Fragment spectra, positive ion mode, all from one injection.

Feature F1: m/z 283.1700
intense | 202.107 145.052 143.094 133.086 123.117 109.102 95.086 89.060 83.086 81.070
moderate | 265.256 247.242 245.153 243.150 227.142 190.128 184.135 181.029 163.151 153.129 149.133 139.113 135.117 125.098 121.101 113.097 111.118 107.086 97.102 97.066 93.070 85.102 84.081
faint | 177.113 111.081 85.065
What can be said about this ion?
By mass alone: 149.133 C11H17+, 133.086 C6H13O3+, 107.086 C8H11+, 95.086 C7H11+, 93.070 C7H9+, 89.060 C4H9O2+, 85.065 C5H9O+, 84.081 C5H10N+, 83.086 C6H11+, 81.070 C6H9+. It comes off at 3.0 min.

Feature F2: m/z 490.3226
intense | 147.102 [C7H15O3+] 133.086 [C6H13O3+] 103.075 [C5H11O2+] 89.060 [C4H9O2+]
moderate | 473.296 [C21H45O11+ loss of NH3] 177.112 [C8H17O4+]
faint | 474.307 447.355 283.178 221.142 191.130 178.116 175.098 148.107 134.089 131.071 117.092 107.071 104.080 90.063 87.044 [C4H7O2+]
Identity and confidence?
[M+NH4]+ of C21H44O11, probably COCCOCCOCCOCCOCCOCCOCCOCCOCCOCCO. Likely class: Organooxygen compounds. It comes off at 3.1 min.
Candidates for C21H44O11 [M+NH4]+, with the chance of each: 0.75 COCCOCCOCCOCCOCCOCCOCCOCCOCCOCCO; 0.25 none of these

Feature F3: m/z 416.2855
intense | 371.228 [C16H35O9+ loss of C2H7N] 177.112 [C8H17O4+] 133.086 [C6H13O3+] 89.060 [C4H9O2+]
moderate | 416.286 [C18H42NO9+ precursor] 401.238 372.231
faint | 371.184 327.206 283.178 239.151 221.142 195.124 178.117 145.087 134.091 131.072 120.090 119.087 107.071 [C4H11O3+] 101.061 90.064 87.045 [C4H7O2+]
Annotation?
Ion C18H42NO9+, likely [M+NH4]+ of C18H38O9; structure open. Likely class: Organooxygen compounds. It comes off at 2.7 min.
Candidates for C18H38O9 [M+NH4]+, with the chance of each: 0.41 3,6,9,12,15,18,21,24-octaoxahexacosan-1-ol, CCOCCOCCOCCOCCOCCOCCOCCOCCO; 0.59 none of these

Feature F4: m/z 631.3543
intense | 133.086 [C6H13O3+] 99.044 [C5H7O2+] 89.060 [C4H9O2+] 87.044 [C4H7O2+]
moderate | 177.115 155.070 [C8H11O3+] 111.044 [C6H7O2+]
faint | 448.360 447.349 305.163 287.153 283.178 261.137 243.126 239.152 217.110 199.099 195.126 175.099 173.081 [C8H13O4+] 156.075 151.098 137.061 134.091 131.070 [C6H11O3+] 129.055 [C6H9O3+] 125.060 [C7H9O2+] 117.092 113.061 107.072 95.050 90.063 83.049 [C5H7O+] 81.034
Best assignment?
Ion C28H55O15+, likely [M+H]+ of C28H54O15; structure open. It comes off at 3.1 min.
Candidates for C28H54O15 [M+H]+, with the chance of each: 0.17 OCCOCCOCCOCCOCCOCCOC1COC2C(OCCOCCOCCOCCOCCO)COC12 (in silico); 0.83 none of these

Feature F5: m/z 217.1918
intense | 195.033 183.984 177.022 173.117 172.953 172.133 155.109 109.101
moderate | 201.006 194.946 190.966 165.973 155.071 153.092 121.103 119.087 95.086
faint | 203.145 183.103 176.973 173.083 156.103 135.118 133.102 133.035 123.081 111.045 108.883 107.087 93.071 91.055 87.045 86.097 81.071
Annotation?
The ion at 109.101 would be the monomer if this is a proton-bound dimer. Losses from the precursor: C2H7N to 172.133. By mass alone: 172.133 C9H18NO2+, 109.101 C8H13+, 87.045 C4H7O2+, 86.097 C5H12N+. It comes off at 2.9 min.

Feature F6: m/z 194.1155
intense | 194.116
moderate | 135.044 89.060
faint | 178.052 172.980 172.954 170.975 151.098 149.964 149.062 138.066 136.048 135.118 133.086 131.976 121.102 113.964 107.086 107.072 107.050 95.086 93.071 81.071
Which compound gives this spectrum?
Composition C9H17NNaO2+; not identified further. Another ion of the same compound would help confirm this. It comes off at 3.0 min.

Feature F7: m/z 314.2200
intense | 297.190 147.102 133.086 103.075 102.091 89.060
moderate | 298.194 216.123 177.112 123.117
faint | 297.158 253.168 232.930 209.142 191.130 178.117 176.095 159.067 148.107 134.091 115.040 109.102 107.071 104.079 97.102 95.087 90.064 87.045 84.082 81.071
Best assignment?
By mass alone: 103.075 C5H11O2+, 102.091 C5H12NO+, 89.060 C4H9O2+. It comes off at 2.7 min.

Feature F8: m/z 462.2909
intense | 133.086 [C6H13O3+] 89.060 [C4H9O2+]
moderate | 445.265 [C19H41O11+ loss of NH3] 177.112 [C8H17O4+] 145.086 [C7H13O3+] 101.060 [C5H9O2+]
faint | 447.344 447.270 446.268 401.237 357.211 339.199 295.174 283.174 251.149 239.149 [C10H23O6+] 215.128 207.123 195.123 [C8H19O5+] 189.112 [C9H17O4+] 178.116 171.102 163.097 151.097 146.089 134.089 131.070 107.070 102.063 99.044 90.063 87.044 [C4H7O2+]
Best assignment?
[M+NH4]+ of C19H40O11; a weak lead is OCCOCCOCCOCCOCCOCCOCCOCCOCCOCO or something close to it. It comes off at 2.7 min.
Candidates for C19H40O11 [M+NH4]+, with the chance of each: 0.08 OCCOCCOCCOCCOCCOCCOCCOCCOCC(O)CO (in silico); 0.03 OCCOCCOCCOCCOCCOCCOCCOCCOCCOCO; 0.89 none of these

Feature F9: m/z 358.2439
intense | 341.217 [C15H33O8+ loss of NH3] 147.102 [C7H15O3+] 133.086 [C6H13O3+] 103.075 [C5H11O2+] 89.060 [C4H9O2+]
moderate | 177.112 [C8H17O4+]
faint | 358.241 [C15H36NO8+ precursor] 342.220 341.303 297.191 253.164 221.139 191.127 178.116 148.105 134.089 131.070 109.101 107.070 104.079 97.102 95.086 90.063 87.044 85.101 81.070
What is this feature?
[M+NH4]+ of C15H32O8, probably COCCOCCOCCOCCOCCOCCOCCO. Likely class: Organooxygen compounds. It comes off at 2.9 min.
Candidates for C15H32O8 [M+NH4]+, with the chance of each: 0.76 COCCOCCOCCOCCOCCOCCOCCO; 0.24 none of these

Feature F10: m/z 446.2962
intense | 147.102 [C7H15O3+] 133.086 [C6H13O3+] 103.075 [C5H11O2+] 89.060 [C4H9O2+]
moderate | 429.270 [C19H41O10+ loss of NH3] 177.112 [C8H17O4+]
faint | 430.274 385.248 221.142 202.109 191.130 178.118 148.107 134.090 131.071 117.092 107.071 104.079 90.063 87.045
Which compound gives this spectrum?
[M+NH4]+ of C19H40O10, probably nonaethylene glycol monomethyl ether, COCCOCCOCCOCCOCCOCCOCCOCCOCCO. Likely class: Organooxygen compounds. It comes off at 3.1 min.
Candidates for C19H40O10 [M+NH4]+, with the chance of each: 0.73 nonaethylene glycol monomethyl ether, COCCOCCOCCOCCOCCOCCOCCOCCOCCO; 0.27 none of these

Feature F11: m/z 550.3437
intense | 133.086 [C6H13O3+] 89.060 [C4H9O2+]
moderate | 533.316 [C23H49O13+ loss of NH3] 177.112 [C8H17O4+] 145.086 [C7H13O3+] 101.060 [C5H9O2+] 87.044 [C4H7O2+]
faint | 534.321 447.346 283.174 239.149 [C10H23O6+] 215.128 195.122 [C8H19O5+] 189.112 [C9H17O4+] 178.115 134.089 131.070 107.070 99.044 90.063
Best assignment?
[M+NH4]+ of C23H48O13; a weak lead is OCCOCCOCCOCC(COCCOCCO)(COCCOCCO)COCCOCCO or something close to it. It comes off at 2.9 min.

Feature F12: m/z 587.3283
intense | 133.086 [C6H13O3+] 99.044 [C5H7O2+] 89.060 [C4H9O2+] 87.044 [C4H7O2+]
moderate | 177.112 [C8H17O4+] 155.070 [C8H11O3+] 111.044 [C6H7O2+]
faint | 587.331 [C26H51O14+ precursor] 447.348 349.192 331.181 305.164 287.149 261.138 243.126 239.153 217.110 199.096 [C10H15O4+] 195.126 175.096 [C8H15O4+] 173.081 [C8H13O4+] 156.076 151.098 137.060 [C8H9O2+] 134.091 131.070 [C6H11O3+] 129.055 [C6H9O3+] 125.060 [C7H9O2+] 117.092 113.061 107.071 100.048 95.049 90.063 83.049 [C5H7O+] 81.035
Identity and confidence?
Ion C26H51O14+, likely [M+H]+ of C26H50O14; structure open. It comes off at 3.1 min.
Candidates for C26H50O14 [M+H]+, with the chance of each: 0.09 OCCOCCOCCOCCOCCOC1COC2C(OCCOCCOCCOCCOCCO)COC12 (in silico); 0.04 O=C(CCCCC(=O)OCCOCCOCCOCCOCCO)OCCOCCOCCOCCOCCO (in silico); 0.87 none of these

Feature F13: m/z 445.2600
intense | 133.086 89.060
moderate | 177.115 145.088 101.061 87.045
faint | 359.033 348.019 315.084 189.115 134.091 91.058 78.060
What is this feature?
By mass alone: 133.086 C6H13O3+, 89.060 C4H9O2+. It comes off at 2.8 min.

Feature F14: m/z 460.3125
intense | 415.254 [C18H39O10+ loss of C2H7N] 133.086 [C6H13O3+] 89.060 [C4H9O2+]
moderate | 460.319 445.272 416.265 177.112 [C8H17O4+]
faint | 371.235 349.128 327.205 239.152 223.869 216.126 178.116 134.090 99.045 87.045 [C4H7O2+] 84.081
Best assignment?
[M+NH4]+ of C20H42O10; best candidate, uncertain: PEG-10EO, CCOCCOCCOCCOCCOCCOCCOCCOCCOCCO. Likely class: Organooxygen compounds. It comes off at 2.8 min.
Candidates for C20H42O10 [M+NH4]+, with the chance of each: 0.54 PEG-10EO, CCOCCOCCOCCOCCOCCOCCOCCOCCOCCO; 0.46 none of these

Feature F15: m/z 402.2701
intense | 147.102 [C7H15O3+] 133.086 [C6H13O3+] 103.075 [C5H11O2+] 89.060 [C4H9O2+]
moderate | 385.243 [C17H37O9+ loss of NH3] 177.112 [C8H17O4+]
faint | 402.267 [C17H40NO9+ precursor] 386.247 356.955 341.216 297.188 221.139 202.107 191.127 178.115 148.105 134.090 131.070 117.091 107.070 104.079 90.063 87.044 [C4H7O2+]
Which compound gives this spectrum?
[M+NH4]+ of C17H36O9, probably COCCOCCOCCOCCOCCOCCOCCOCCO. It comes off at 3.0 min.
Candidates for C17H36O9 [M+NH4]+, with the chance of each: 0.77 COCCOCCOCCOCCOCCOCCOCCOCCO; 0.23 none of these

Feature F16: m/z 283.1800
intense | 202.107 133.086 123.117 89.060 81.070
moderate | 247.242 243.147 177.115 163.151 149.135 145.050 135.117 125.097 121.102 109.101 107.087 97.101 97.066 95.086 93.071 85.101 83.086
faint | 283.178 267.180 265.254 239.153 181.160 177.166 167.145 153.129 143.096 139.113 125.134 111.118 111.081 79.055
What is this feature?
By mass alone: 133.086 C6H13O3+, 109.101 C8H13+, 97.101 C7H13+, 95.086 C7H11+, 89.060 C4H9O2+, 85.101 C6H13+, 83.086 C6H11+, 81.070 C6H9+. It comes off at 2.9 min.

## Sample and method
Organisms in the study include: Homo sapiens, Propionibacterium acnes
Acquired on: Q Exactive
Study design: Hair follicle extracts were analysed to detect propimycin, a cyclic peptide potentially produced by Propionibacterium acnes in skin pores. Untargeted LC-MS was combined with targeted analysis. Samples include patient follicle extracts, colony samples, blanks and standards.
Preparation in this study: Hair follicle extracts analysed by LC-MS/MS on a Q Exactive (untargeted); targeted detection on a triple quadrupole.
Data set: hair follicles propimycin detection
